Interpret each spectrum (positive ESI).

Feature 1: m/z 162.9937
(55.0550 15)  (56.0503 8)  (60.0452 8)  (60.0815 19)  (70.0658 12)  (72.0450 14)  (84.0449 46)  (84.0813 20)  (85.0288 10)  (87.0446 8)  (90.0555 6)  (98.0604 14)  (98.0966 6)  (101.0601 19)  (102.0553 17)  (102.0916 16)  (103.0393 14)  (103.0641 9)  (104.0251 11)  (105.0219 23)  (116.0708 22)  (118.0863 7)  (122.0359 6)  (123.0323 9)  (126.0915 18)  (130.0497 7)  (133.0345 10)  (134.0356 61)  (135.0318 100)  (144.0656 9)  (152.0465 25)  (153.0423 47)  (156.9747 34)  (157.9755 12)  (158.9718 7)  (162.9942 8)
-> Low-mass fragments fit 85.0288 C4H5O2+. RT 16 s.

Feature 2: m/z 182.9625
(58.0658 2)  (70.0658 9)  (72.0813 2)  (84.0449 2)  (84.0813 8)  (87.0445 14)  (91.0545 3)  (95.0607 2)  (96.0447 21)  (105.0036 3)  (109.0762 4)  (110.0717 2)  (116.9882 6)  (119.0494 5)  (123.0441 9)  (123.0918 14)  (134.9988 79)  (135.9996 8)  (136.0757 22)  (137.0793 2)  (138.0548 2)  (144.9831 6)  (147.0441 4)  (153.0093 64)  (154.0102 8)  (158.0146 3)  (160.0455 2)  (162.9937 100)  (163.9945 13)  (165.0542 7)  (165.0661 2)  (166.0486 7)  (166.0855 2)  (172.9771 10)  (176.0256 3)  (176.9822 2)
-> Not annotated. RT 16 s.

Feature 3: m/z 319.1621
(60.0564 6)  (70.0658 36) [C4H8N+]  (72.0815 4) [C4H10N+]  (84.0451 2) [C4H6NO+]  (84.0814 14) [C5H10N+]  (98.0604 4) [C5H8NO+]  (99.0447 3) [C5H7O2+]  (110.0717 3) [C5H8N3+]  (112.0871 4) [C5H10N3+]  (114.0665 5) [C4H8N3O+]  (115.0868 3) [C5H11N2O+]  (116.0709 26) [C5H10NO2+]  (128.0707 3) [C6H10NO2+ (C6H13N3O4 lost)]  (130.0865 4) [C6H12NO2+ (C6H11N3O4 lost)]  (133.0973 3) [C5H13N2O2+ (C7H10N2O4 lost)]  (144.0658 7) [C6H10NO3+ (C6H13N3O3 lost)]  (158.0924 18) [C6H12N3O2+ (C6H11NO4 lost)]  (159.0767 2) [C6H11N2O3+ (C6H12N2O3 lost)]  (166.0976 3) [C8H12N3O+ (C4H11NO5 lost)]  (175.1189 22) [C6H15N4O2+ (C6H8O4 lost)]  (186.0872 6) [C7H12N3O3+ (C5H11NO3 lost)]  (187.0712 2) [C7H11N2O4+ (C5H12N2O2 lost)]  (204.0979 21) [C7H14N3O4+ (C5H9NO2 lost)]  (219.0195 2)  (229.1184 4) [C10H17N2O4+ (C2H6N2O2 lost)]  (229.1305 4) [C9H17N4O3+ (C3H6O3 lost)]  (237.0302 2)  (241.1295 2) [C10H17N4O3+ (C2H6O3 lost)]  (247.0153 2)  (256.1289 5) [C11H18N3O4+ (CH5NO2 lost)]  (274.1394 8) [C11H20N3O5+ (CH3NO lost)]  (291.0409 3)  (300.1439 8) [C12H20N4O5+•]  (301.1501 25) [C12H21N4O5+ (H2O lost)]  (302.1297 4)  (319.1608 100) [C12H23N4O6+ (precursor)]
-> C12H23N4O6+; most likely C12H22N4O6 as [M+H]+. No structure assigned. Class: Carboxylic acids and derivatives. Confidence 0.85. RT 17 s.
Ranked candidates for C12H22N4O6 [M+H]+: Imidazolone A, NC(CCCN=C1NC(=O)C(CC(O)C(O)CO)N1)C(=O)O (32%) | NC1=NC(CC(O)C(O)CO)C(=O)N1CCCC(N)C(=O)O (9%) | N=C1NC(=O)C(CC(O)C(O)CO)N1CCCC(N)C(=O)O (7%) | CC1(O)NC(=NCCCC(N)C(=O)O)NC(C)(C(=O)O)C1O (4%) | something else (48%)

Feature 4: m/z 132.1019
(55.0550 4) [C4H7+ (C2H7NO2 lost)]  (56.0503 3) [C3H6N+ (C3H8O2 lost)]  (56.9655 2)  (57.0343 3) [C3H5O+ (C3H9NO lost)]  (58.0659 5) [C3H8N+ (C3H6O2 lost)]  (59.0738 3)  (61.0114 19)  (68.0502 2) [C4H6N+ (C2H8O2 lost)]  (70.0658 24) [C4H8N+ (C2H6O2 lost)]  (72.0450 11) [C3H6NO+ (C3H8O lost)]  (72.0814 6) [C4H10N+ (C2H4O2 lost)]  (81.0453 2)  (84.0449 7) [C4H6NO+ (C2H8O lost)]  (84.0813 12) [C5H10N+ (CH4O2 lost)]  (85.0110 2)  (85.0289 8)  (85.0482 8)  (85.0846 15)  (86.0605 9) [C4H8NO+ (C2H6O lost)]  (86.0969 16) [C5H12N+ (CH2O2 lost)]  (87.0268 37)  (87.0445 5) [C4H7O2+ (C2H7N lost)]  (90.0554 5) [C3H8NO2+ (C3H6 lost)]  (96.0812 16) [C6H10N+ (2 H2O lost)]  (100.0247 11)  (101.0601 8) [C5H9O2+ (CH5N lost)]  (103.0244 4)  (105.0014 2)  (112.0218 5)  (113.0297 3)  (114.0551 3)  (114.0916 20) [C6H12NO+ (H2O lost)]  (116.0708 6) [C5H10NO2+ (CH4 lost)]  (118.0351 4)  (123.0792 9)  (132.1019 100) [C6H14NO2+ (precursor)]
-> C6H14NO2+; most likely C6H13NO2 as [M+H]+. No structure assigned. Confidence 0.83. RT 17 s.

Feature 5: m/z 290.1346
(60.0563 2)  (70.0658 8) [C4H8N+]  (72.0815 3) [C4H10N+]  (81.0341 1) [C5H5O+]  (84.0813 10) [C5H10N+]  (86.0605 4) [C4H8NO+]  (87.0446 6) [C4H7O2+]  (98.0605 2) [C5H8NO+ (C6H12N2O5 lost)]  (99.0443 1) [C5H7O2+ (C6H13N3O4 lost)]  (104.0709 2) [C4H10NO2+ (C7H10N2O4 lost)]  (114.0664 3) [C4H8N3O+ (C7H12O5 lost)]  (116.0709 5) [C5H10NO2+ (C6H10N2O4 lost)]  (128.0707 1) [C6H10NO2+ (C5H10N2O4 lost)]  (128.0818 3) [C5H10N3O+ (C6H10O5 lost)]  (130.0865 5) [C6H12NO2+ (C5H8N2O4 lost)]  (144.0656 4) [C6H10NO3+ (C5H10N2O3 lost)]  (146.0923 20) [C5H12N3O2+ (C6H8O4 lost)]  (158.0925 2) [C6H12N3O2+ (C5H8O4 lost)]  (166.0609 2)  (166.0975 1) [C8H12N3O+ (C3H8O5 lost)]  (168.0768 1) [C7H10N3O2+ (C4H10O4 lost)]  (174.0873 4) [C6H12N3O3+ (C5H8O3 lost)]  (175.0016 2)  (175.1189 4)  (182.0929 1) [C8H12N3O2+ (C3H8O4 lost)]  (184.0457 3)  (184.0713 2) [C7H10N3O3+ (C4H10O3 lost)]  (200.1032 6) [C8H14N3O3+ (C3H6O3 lost)]  (212.1033 3) [C9H14N3O3+ (C2H6O3 lost)]  (219.1336 2) [C9H19N2O4+ (C2HNO2 lost)]  (229.1299 3)  (244.1289 2) [C10H18N3O4+ (CH2O2 lost)]  (254.1156 1)  (271.1411 1)  (272.1240 9) [C11H18N3O5+ (H2O lost)]  (290.1342 100) [C11H20N3O6+ (precursor)]
-> Best ion formula, uncertain: C11H20N3O6+. A better scan would help confirm this. Confidence 0.88. RT 18 s.

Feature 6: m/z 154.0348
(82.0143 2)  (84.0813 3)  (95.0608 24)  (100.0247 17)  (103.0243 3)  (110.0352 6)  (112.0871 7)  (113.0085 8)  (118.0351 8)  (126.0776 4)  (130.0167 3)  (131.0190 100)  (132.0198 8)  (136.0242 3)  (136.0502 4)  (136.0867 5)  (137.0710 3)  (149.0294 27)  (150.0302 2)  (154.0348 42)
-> Low-mass fragments fit 110.0352 C4H4N3O+. RT 18 s.

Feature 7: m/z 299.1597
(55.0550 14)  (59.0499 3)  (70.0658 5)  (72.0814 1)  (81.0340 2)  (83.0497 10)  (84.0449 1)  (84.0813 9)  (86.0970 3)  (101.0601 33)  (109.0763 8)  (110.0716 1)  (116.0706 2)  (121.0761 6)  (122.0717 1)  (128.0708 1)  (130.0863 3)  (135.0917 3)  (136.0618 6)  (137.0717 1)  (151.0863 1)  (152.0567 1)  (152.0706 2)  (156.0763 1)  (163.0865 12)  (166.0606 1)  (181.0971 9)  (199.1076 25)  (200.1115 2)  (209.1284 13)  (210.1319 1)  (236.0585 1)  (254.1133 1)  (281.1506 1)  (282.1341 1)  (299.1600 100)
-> Low-mass fragments fit 136.0618 C5H6N5+, 135.0917 C8H11N2+, 130.0863 C6H12NO2+, 121.0761 C7H9N2+, 116.0706 C5H10NO2+, 109.0763 C6H9N2+, 101.0601 C5H9O2+, 86.0970 C5H12N+, 84.0813 C5H10N+, 83.0497 C5H7O+, 81.0340 C5H5O+, 70.0658 C4H8N+. RT 18 s.

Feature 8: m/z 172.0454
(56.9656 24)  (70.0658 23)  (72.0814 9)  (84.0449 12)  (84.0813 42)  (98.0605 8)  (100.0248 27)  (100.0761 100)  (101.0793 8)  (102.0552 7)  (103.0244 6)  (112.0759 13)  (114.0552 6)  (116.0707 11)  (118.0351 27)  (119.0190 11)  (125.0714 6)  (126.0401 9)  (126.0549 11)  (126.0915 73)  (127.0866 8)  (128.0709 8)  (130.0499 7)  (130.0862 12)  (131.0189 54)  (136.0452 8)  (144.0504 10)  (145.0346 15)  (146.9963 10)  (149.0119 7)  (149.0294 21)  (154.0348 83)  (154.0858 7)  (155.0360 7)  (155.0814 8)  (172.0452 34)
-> Neutral losses: H2O to 154.0348, HCN to 145.0346. Low-mass fragments fit 102.0552 C4H8NO2+. RT 19 s.

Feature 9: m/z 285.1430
(55.0550 19) [C4H7+]  (59.0498 4) [C3H7O+]  (70.0658 29) [C4H8N+]  (72.0811 4) [C4H10N+]  (83.0496 9) [C5H7O+]  (84.0814 22) [C5H10N+]  (86.0970 19) [C5H12N+ (C8H9NO5 lost)]  (95.0608 6) [C5H7N2+ (C8H14O5 lost)]  (100.0758 3) [C5H10NO+ (C8H11NO4 lost)]  (101.0601 33) [C5H9O2+ (C8H12N2O3 lost)]  (110.0715 12)  (116.0707 10) [C5H10NO2+ (C8H11NO3 lost)]  (121.0758 3) [C7H9N2+ (C6H12O5 lost)]  (122.0597 3) [C7H8NO+ (C6H13NO4 lost)]  (122.0709 5)  (123.0554 7) [C6H7N2O+ (C7H14O4 lost)]  (130.0863 7) [C6H12NO2+ (C7H9NO3 lost)]  (137.0448 3) [C4H9O5+ (C9H12N2 lost)]  (149.0708 8) [C8H9N2O+ (C5H12O4 lost)]  (152.0702 3) [C8H10NO2+ (C5H11NO3 lost)]  (152.0817 4)  (156.0764 4)  (167.0814 10) [C8H11N2O2+ (C5H10O3 lost)]  (168.0647 3)  (170.0924 8)  (174.0950 7)  (185.0921 25) [C8H13N2O3+ (C5H8O2 lost)]  (190.9883 5)  (195.1128 10) [C10H15N2O2+ (C3H6O3 lost)]  (197.0921 3) [C9H13N2O3+ (C4H8O2 lost)]  (227.1015 3)  (238.1073 4) [C12H16NO4+ (CH5NO lost)]  (240.1354 7)  (263.0079 4)  (268.1184 4) [C13H18NO5+ (NH3 lost)]  (285.1440 100) [C13H21N2O5+ (precursor)]
-> Best ion formula, uncertain: C13H21N2O5+. Confidence 0.73. RT 19 s.

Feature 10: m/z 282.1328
(55.0550 11) [C4H7+]  (59.0499 2) [C3H7O+]  (70.0657 7) [C4H8N+]  (72.0814 1) [C4H10N+]  (81.0339 3) [C5H5O+]  (83.0496 6) [C5H7O+ (C9H13NO4 lost)]  (84.0448 2) [C4H6NO+ (C10H14O4 lost)]  (84.0813 23) [C5H10N+ (C9H10O5 lost)]  (86.0968 2) [C5H12N+ (C9H8O5 lost)]  (88.0396 2) [C3H6NO2+ (C11H14O3 lost)]  (101.0601 22) [C5H9O2+ (C9H11NO3 lost)]  (109.0761 1)  (110.0714 4)  (112.0757 1) [C6H10NO+ (C8H10O4 lost)]  (116.0706 2) [C5H10NO2+ (C9H10O3 lost)]  (122.0601 16) [C7H8NO+ (C7H12O4 lost)]  (122.0713 9)  (130.0865 8) [C6H12NO2+ (C8H8O3 lost)]  (133.0316 2)  (136.0617 3)  (136.0757 3) [C8H10NO+ (C6H10O4 lost)]  (150.0573 1)  (150.0772 9) [C5H12NO4+ (C9H8O lost)]  (152.0706 1) [C8H10NO2+ (C6H10O3 lost)]  (152.0817 3)  (156.0766 2)  (164.0703 3) [C9H10NO2+ (C5H10O3 lost)]  (168.0771 1)  (181.0968 2)  (182.0812 20) [C9H12NO3+ (C5H8O2 lost)]  (222.1123 11) [C12H16NO3+ (C2H4O2 lost)]  (236.1023 3)  (246.0795 2)  (264.0935 2)  (265.1283 1)  (282.1333 100) [C14H20NO5+ (precursor)]
-> Best ion formula, uncertain: C14H20NO5+. A better scan would help confirm this. Confidence 0.69. RT 20 s.

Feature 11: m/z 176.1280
(55.0550 13) [C4H7+ (C4H11NO3 lost)]  (56.0502 2)  (58.0659 17) [C3H8N+ (C5H10O3 lost)]  (59.0499 3) [C3H7O+ (C5H11NO2 lost)]  (60.0564 4)  (61.0114 2)  (70.0658 14) [C4H8N+ (C4H10O3 lost)]  (72.0814 5) [C4H10N+ (C4H8O3 lost)]  (76.0763 17) [C3H10NO+ (C5H8O2 lost)]  (82.0656 5) [C5H8N+ (C3H10O3 lost)]  (83.0497 9) [C5H7O+ (C3H11NO2 lost)]  (84.0813 5) [C5H10N+ (C3H8O3 lost)]  (87.0446 4) [C4H7O2+ (C4H11NO lost)]  (96.0811 1)  (98.0604 4) [C5H8NO+ (C3H10O2 lost)]  (101.0601 44) [C5H9O2+ (C3H9NO lost)]  (112.0759 4) [C6H10NO+ (C2H8O2 lost)]  (112.1123 25) [C7H14N+ (CH2O2 + H2O lost)]  (113.0712 4)  (115.0868 2)  (116.0708 8) [C5H10NO2+ (C3H8O lost)]  (128.0707 2)  (130.0862 3) [C6H12NO2+ (C2H6O lost)]  (131.0189 12)  (140.0715 1)  (140.1069 62) [C8H14NO+ (2 H2O lost)]  (141.1103 3)  (149.0119 3)  (149.0294 6)  (154.0347 4)  (158.0825 1)  (158.1175 19) [C8H16NO2+ (H2O lost)]  (159.0135 1)  (159.0762 6)  (171.0250 1)  (176.1280 100) [C8H18NO3+ (precursor)]
-> Tentatively 5-(2-hydroxypropylamino)pentanoic acid, CC(O)CNCCCCC(=O)O (C8H17NO3, [M+H]+). Confidence 0.62. RT 21 s.
Ranked candidates for C8H17NO3 [M+H]+: 5-(2-hydroxypropylamino)pentanoic acid, CC(O)CNCCCCC(=O)O (62%) | 5-(3-hydroxypropylamino)pentanoic acid, O=C(O)CCCCNCCCO (9%) | something else (29%)

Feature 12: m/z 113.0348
(56.9656 2)  (58.9986 1)  (67.0548 1)  (68.0502 3)  (69.0454 2) [C3H5N2+ (CO2 lost)]  (70.0294 31) [C3H4NO+ (HNCO lost)]  (70.0658 8)  (71.9409 2)  (72.9378 19)  (77.0089 1)  (84.0813 2)  (86.0605 1)  (86.9932 1)  (88.9909 1)  (90.9481 9)  (95.0244 8) [C4H3N2O+ (H2O lost)]  (95.0609 1)  (96.0084 21) [C4H2NO2+ (NH3 lost)]  (96.0447 1)  (100.0247 4)  (102.0223 3)  (103.0244 2)  (105.0036 5)  (107.0011 5)  (108.9585 2)  (113.0348 100) [C4H5N2O2+ (precursor)]
-> Likely Uracil, O=c1cc[nH]c(=O)[nH]1 (C4H4N2O2, [M+H]+). Confidence 0.77. RT 21 s.
Ranked candidates for C4H4N2O2 [M+H]+: Uracil, O=c1cc[nH]c(=O)[nH]1 (77%) | something else (23%)

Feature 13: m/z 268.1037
(55.0550 3)  (70.0658 7) [C4H8N+ (C6H6N4O4 lost)]  (72.0815 2)  (84.0813 17) [C5H10N+ (C5H4N4O4 lost)]  (86.0969 2)  (101.0601 6) [C5H9O2+ (C5H5N5O2 lost)]  (110.0716 7) [C5H8N3+ (C5H6N2O4 lost)]  (122.0714 11) [C6H8N3+ (C4H6N2O4 lost)]  (130.0864 4) [C6H12NO2+ (C4H2N4O2 lost)]  (136.0618 100) [C5H6N5+ (C5H8O4 lost)]  (150.0546 3)  (152.0567 27) [C5H6N5O+ (C5H8O3 lost)]  (153.0408 5) [C5H5N4O2+ (C5H9NO2 lost)]  (156.0765 2)  (167.0816 3)  (168.0653 2)  (176.1071 2)  (196.0721 3)  (197.0558 25) [C8H9N2O4+ (C2H5N3 lost)]  (208.0715 4)  (211.1074 4)  (250.0818 3)
-> Tentatively Adenosine, Nc1ncnc2c1ncn2C1OC(CO)C(O)C1O (C10H13N5O4, [M+H]+). Confidence 0.69. RT 22 s.
Ranked candidates for C10H13N5O4 [M+H]+: Adenosine, Nc1ncnc2c1ncn2C1OC(CO)C(O)C1O (69%) | something else (31%)

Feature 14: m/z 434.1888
(70.0658 9) [C4H8N+]  (72.0815 17) [C4H10N+]  (75.0923 2) [C3H11N2+]  (84.0813 9) [C5H10N+]  (98.0967 2) [C6H12N+]  (110.0966 2) [C7H12N+]  (112.0396 4) [C5H6NO2+]  (112.1124 4) [C7H14N+]  (127.0867 13) [C6H11N2O+]  (129.1383 3) [C7H17N2+]  (130.0868 2) [C6H12NO2+]  (151.0865 3) [C8H11N2O+]  (159.0587 3) [C6H11N2OS+]  (169.0972 37) [C8H13N2O2+]  (183.1127 4) [C9H15N2O2+]  (198.1601 2) [C10H20N3O+]  (201.0692 22) [C8H13N2O2S+]  (215.0845 2) [C9H15N2O2S+]  (222.1596 2) [C12H20N3O+]  (235.0566 4) [C8H15N2O2S2+ (C9H17N3O2 lost)]  (240.1703 5) [C12H22N3O2+ (C5H10N2O2S2 lost)]  (252.0835 2) [C8H18N3O2S2+ (C9H14N2O2 lost)]  (257.1975 4) [C12H25N4O2+ (C5H7NO2S2 lost)]  (266.0990 3) [C9H20N3O2S2+ (C8H12N2O2 lost)]  (272.1423 4) [C12H22N3O2S+ (C5H10N2O2S lost)]  (289.1689 2) [C12H25N4O2S+ (C5H7NO2S lost)]  (304.1149 2) [C12H22N3O2S2+ (C5H10N2O2 lost)]  (306.1304 5) [C12H24N3O2S2+ (C5H8N2O2 lost)]  (323.1564 10) [C12H27N4O2S2+ (C5H5NO2 lost)]  (347.1564 2) [C14H27N4O2S2+ (C3H5NO2 lost)]  (374.1683 3) [C15H28N5O2S2+ (C2H4O2 lost)]  (375.1505 2)  (392.1786 4) [C15H30N5O3S2+ (C2H2O lost)]  (416.1788 8) [C17H30N5O3S2+ (H2O lost)]  (417.1641 2) [C17H29N4O4S2+ (NH3 lost)]  (434.1889 100) [C17H32N5O4S2+ (precursor)]
-> C17H32N5O4S2+; most likely C17H31N5O4S2 as [M+H]+. No structure assigned. Class: Carboxylic acids and derivatives. Confidence 0.87. RT 23 s.

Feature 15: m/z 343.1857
(55.0551 3) [C4H7+]  (70.0658 6) [C4H8N+]  (72.0814 2) [C4H10N+]  (83.0499 2) [C5H7O+]  (84.0813 13) [C5H10N+]  (85.0846 1)  (86.0972 2) [C5H12N+]  (89.0425 1)  (100.0758 1) [C5H10NO+]  (101.0601 5) [C5H9O2+]  (116.0709 2) [C5H10NO2+]  (118.0865 1) [C5H12NO2+]  (128.0705 1) [C6H10NO2+]  (129.1022 2) [C6H13N2O+]  (130.0863 4) [C6H12NO2+]  (151.0867 1) [C8H11N2O+ (C8H16O5 lost)]  (152.0706 1) [C8H10NO2+ (C8H17NO4 lost)]  (152.0946 2) [C8H12N2O+•]  (165.1023 5) [C9H13N2O+ (C7H14O5 lost)]  (197.0925 1) [C9H13N2O3+ (C7H14O3 lost)]  (202.0866 1)  (207.1126 2) [C11H15N2O2+ (C5H12O4 lost)]  (219.1125 3)  (220.1162 1)  (225.1230 1) [C11H17N2O3+ (C5H10O3 lost)]  (243.1335 6) [C11H19N2O4+ (C5H8O2 lost)]  (252.1456 2) [C10H22NO6+ (C6H5N lost)]  (253.1547 1) [C13H21N2O3+ (C3H6O3 lost)]  (261.1235 1) [C14H17N2O3+ (C2H10O3 lost)]  (265.1178 3) [C13H17N2O4+ (C3H10O2 lost)]  (266.1222 1)  (279.1343 1) [C14H19N2O4+ (C2H8O2 lost)]  (307.1291 2)  (308.1302 1)  (325.1404 1)  (343.1867 100) [C16H27N2O6+ (precursor)]
-> Best ion formula, uncertain: C16H27N2O6+. Another ion of the same compound would help confirm this. Confidence 0.59. RT 24 s.

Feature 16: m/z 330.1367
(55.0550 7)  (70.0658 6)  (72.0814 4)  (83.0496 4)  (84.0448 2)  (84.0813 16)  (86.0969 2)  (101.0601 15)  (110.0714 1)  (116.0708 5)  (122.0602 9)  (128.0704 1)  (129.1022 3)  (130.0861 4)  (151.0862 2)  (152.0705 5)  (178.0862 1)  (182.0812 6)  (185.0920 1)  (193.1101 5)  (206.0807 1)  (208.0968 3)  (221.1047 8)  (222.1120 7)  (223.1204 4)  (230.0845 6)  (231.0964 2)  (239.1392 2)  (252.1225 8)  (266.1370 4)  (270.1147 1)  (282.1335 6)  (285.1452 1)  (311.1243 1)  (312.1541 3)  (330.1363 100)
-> Ranked ion formulas (unconfirmed): C15H24NO5S+ (score 0.22, explains 80%). Neutral losses: CH4S to 282.1335. Low-mass fragments fit 152.0705 C8H10NO2+, 130.0861 C6H12NO2+, 129.1022 C6H13N2O+, 122.0602 C7H8NO+, 116.0708 C5H10NO2+, 110.0714 C5H8N3+, 101.0601 C5H9O2+, 86.0969 C5H12N+, 84.0813 C5H10N+, 84.0448 C4H6NO+, 83.0496 C5H7O+, 72.0814 C4H10N+, 70.0658 C4H8N+. RT 24 s.

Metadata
Organism or sample type: Rattus norvegicus
Acquired on: Q Exactive
This injection: time: time point 1; method: C18 reverse phase, positive mode, Q Exactive; strain: Sprague Dawley; treatment: prebiotic diet (GOS and polydextrose); extract: methanol-water methanol-water (1:1); material: feces; latitude and longitude as deposited: 42.06 N, 87.67 W
Dataset: ONR Primary - Stool and Plasma
